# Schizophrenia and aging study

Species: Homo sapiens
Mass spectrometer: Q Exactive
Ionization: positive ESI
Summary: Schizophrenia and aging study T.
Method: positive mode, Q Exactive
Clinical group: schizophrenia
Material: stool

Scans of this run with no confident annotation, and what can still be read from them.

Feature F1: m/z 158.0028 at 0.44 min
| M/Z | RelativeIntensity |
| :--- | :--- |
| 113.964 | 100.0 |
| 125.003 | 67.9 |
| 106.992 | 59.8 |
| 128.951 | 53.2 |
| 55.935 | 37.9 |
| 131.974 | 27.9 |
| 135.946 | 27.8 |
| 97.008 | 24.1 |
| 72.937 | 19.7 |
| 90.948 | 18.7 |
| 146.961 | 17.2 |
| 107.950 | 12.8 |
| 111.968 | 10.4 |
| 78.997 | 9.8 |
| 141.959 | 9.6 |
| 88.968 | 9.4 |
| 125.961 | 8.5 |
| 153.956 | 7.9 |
Reads as iron adduct ion (FeC5H10O2+). This scan alone may not settle the call. Estimated probability 0.95.

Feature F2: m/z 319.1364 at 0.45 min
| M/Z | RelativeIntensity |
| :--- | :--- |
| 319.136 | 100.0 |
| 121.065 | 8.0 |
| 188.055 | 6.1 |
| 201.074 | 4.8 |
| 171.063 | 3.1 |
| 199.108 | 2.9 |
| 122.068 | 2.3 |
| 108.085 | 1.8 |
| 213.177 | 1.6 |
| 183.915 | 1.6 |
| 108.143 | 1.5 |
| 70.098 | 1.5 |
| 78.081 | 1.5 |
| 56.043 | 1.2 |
Best ion formula, uncertain: C12H24NaO8+. This scan alone may not settle the call.

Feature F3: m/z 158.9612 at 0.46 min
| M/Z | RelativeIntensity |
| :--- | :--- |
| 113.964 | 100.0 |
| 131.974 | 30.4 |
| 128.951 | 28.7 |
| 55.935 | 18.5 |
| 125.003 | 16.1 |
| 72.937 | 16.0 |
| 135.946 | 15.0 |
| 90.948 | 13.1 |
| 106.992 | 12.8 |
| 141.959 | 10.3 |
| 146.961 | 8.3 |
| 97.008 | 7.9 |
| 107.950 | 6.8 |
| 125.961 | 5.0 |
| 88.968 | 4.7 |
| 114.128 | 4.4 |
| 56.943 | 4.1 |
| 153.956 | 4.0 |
Reads as inorganic or metal-containing ion. Estimated probability 0.80.

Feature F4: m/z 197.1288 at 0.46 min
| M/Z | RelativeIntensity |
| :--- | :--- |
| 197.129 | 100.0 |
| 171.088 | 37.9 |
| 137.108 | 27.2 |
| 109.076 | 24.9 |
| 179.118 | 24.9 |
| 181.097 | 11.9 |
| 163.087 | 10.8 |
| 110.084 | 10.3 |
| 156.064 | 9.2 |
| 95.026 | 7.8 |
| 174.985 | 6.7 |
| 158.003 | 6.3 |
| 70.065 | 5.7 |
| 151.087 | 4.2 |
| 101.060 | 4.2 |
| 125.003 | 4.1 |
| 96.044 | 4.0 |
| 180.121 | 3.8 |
C10H17N2O2+; most likely C10H16N2O2 as [M+H]+. No structure assigned. This scan alone may not settle the call. Estimated probability 0.71.
Peak formulas, by exact mass: m/z 197.129 C10H17N2O2+ (precursor) | m/z 181.097 C9H13N2O2+ (CH4 lost) | m/z 179.118 C10H15N2O+ (H2O lost) | m/z 163.087 C9H11N2O+ (CH6O lost) | m/z 151.087 C8H11N2O+ (C2H6O lost) | m/z 137.108 C8H13N2+ (C2H4O2 lost) | m/z 109.076 C6H9N2+ (C4H8O2 lost) | m/z 101.060 C5H9O2+ (C5H8N2 lost) | m/z 96.044 C5H6NO+ | m/z 70.065 C4H8N+

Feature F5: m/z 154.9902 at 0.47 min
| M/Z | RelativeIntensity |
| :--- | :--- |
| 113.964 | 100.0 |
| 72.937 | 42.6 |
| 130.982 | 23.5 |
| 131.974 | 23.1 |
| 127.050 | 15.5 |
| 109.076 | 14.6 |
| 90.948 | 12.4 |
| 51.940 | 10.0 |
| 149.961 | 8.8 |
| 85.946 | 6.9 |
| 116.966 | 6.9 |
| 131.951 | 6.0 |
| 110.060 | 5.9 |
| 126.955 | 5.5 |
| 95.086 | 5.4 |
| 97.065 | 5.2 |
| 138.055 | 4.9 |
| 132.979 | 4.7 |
Reads as inorganic or metal-containing ion. Estimated probability 0.80.

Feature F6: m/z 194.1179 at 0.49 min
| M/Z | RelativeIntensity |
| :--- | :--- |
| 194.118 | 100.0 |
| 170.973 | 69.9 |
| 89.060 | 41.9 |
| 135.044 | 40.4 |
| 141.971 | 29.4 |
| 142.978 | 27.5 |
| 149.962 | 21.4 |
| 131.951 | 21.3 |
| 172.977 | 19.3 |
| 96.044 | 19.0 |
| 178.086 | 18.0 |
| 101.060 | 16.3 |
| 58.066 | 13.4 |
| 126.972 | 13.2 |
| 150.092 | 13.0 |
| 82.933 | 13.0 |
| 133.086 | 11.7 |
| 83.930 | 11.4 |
Composition C11H16NO2+; not identified further. This scan alone may not settle the call.

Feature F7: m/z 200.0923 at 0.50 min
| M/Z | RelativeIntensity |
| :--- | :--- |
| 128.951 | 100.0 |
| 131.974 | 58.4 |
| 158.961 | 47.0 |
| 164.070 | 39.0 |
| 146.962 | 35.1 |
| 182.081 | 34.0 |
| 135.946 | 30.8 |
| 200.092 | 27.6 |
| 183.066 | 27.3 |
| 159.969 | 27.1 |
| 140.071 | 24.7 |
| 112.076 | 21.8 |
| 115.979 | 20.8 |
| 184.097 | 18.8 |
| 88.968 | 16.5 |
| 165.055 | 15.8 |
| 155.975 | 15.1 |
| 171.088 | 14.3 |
Best ion formula, uncertain: C9H14NO4+. This scan alone may not settle the call. Some main peaks are unassigned, so the spectrum may be mixed.

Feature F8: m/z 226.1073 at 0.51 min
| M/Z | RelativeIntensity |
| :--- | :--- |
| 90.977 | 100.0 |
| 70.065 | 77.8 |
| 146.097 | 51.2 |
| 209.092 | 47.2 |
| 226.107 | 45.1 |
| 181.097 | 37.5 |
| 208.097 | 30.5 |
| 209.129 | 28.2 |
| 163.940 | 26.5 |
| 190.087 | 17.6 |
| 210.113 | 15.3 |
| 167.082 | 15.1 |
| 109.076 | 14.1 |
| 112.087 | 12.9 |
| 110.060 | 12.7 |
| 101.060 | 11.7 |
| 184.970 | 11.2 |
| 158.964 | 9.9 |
Best ion formula, uncertain: C11H16NO4+.
